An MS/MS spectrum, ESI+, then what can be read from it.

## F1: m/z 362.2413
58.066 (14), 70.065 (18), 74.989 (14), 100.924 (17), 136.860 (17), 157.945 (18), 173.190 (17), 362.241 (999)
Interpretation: Composition C18H33N3NaO3+; not identified further. Another ion of the same compound would help confirm this. RT = 147 s

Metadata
Source: Homo sapiens
Mass spectrometer: Q Exactive
Sample metadata: material: saliva; time: 16:00 h; extract: 80% methanol
Dataset: SEED - Saliva Dataset
Tags: saliva, human, SEED
